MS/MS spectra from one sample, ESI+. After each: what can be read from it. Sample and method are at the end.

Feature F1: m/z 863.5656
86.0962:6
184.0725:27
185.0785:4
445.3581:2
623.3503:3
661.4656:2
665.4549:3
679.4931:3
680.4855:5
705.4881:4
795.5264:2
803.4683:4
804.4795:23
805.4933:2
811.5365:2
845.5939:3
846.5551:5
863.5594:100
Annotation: Small ions: 86.0962 C5H12N+.

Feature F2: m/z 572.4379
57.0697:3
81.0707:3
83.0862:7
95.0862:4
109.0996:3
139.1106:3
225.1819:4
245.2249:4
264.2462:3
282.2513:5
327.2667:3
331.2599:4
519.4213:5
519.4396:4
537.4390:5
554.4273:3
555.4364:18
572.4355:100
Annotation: Mass differences fit H2O to 554.4273. Small ions: 95.0862 C7H11+, 83.0862 C6H11+, 81.0707 C6H9+, 57.0697 C4H9+.

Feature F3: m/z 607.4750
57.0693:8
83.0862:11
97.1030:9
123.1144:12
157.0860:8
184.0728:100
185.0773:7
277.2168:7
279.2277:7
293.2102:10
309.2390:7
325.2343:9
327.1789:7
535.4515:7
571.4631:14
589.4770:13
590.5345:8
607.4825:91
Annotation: Small ions: 83.0862 C6H11+, 57.0693 C4H9+. Candidate ion formulas, none certain: C32H67N2O6S+ 0.09.

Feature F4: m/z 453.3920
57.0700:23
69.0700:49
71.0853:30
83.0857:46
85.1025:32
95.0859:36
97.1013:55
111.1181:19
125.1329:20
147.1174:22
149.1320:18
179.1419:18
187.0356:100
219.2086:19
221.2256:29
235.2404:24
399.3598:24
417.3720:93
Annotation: Mass differences fit 2 H2O to 417.3720, 3 H2O to 399.3598. Small ions: 149.1320 C11H17+, 147.1174 C11H15+, 125.1329 C9H17+, 97.1013 C7H13+, 95.0859 C7H11+, 83.0857 C6H11+, 71.0853 C5H11+, 69.0700 C5H9+, 57.0700 C4H9+.

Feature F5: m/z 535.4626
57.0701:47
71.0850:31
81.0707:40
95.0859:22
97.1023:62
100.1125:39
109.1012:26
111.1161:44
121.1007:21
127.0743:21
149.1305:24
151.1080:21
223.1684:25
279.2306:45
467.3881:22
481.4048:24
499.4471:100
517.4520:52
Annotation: Mass differences fit H2O to 517.4520. Small ions: 121.1007 C9H13+, 111.1161 C8H15+, 109.1012 C8H13+, 100.1125 C6H14N+, 95.0859 C7H11+, 81.0707 C6H9+, 71.0850 C5H11+, 57.0701 C4H9+.

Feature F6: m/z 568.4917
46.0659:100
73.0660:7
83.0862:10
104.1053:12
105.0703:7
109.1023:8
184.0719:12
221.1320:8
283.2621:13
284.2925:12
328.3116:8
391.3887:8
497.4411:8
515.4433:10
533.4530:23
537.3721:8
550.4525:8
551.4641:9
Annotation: Mass differences fit H2O + NH3 to 533.4530. Small ions: 105.0703 C8H9+, 83.0862 C6H11+, 46.0659 C2H8N+.

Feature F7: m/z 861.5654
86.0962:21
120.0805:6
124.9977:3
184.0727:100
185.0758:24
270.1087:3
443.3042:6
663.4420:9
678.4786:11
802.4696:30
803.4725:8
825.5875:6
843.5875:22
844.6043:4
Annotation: Small ions: 120.0805 C8H10N+, 86.0962 C5H12N+.

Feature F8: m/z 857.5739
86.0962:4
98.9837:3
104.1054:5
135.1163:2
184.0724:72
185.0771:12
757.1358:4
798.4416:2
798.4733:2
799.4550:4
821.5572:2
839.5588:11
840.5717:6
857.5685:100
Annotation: Mass differences fit H2O to 839.5588. Small ions: 86.0962 C5H12N+.

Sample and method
Source: Homo sapiens
Instrument: 6545 Q-TOF LC/MS
Title: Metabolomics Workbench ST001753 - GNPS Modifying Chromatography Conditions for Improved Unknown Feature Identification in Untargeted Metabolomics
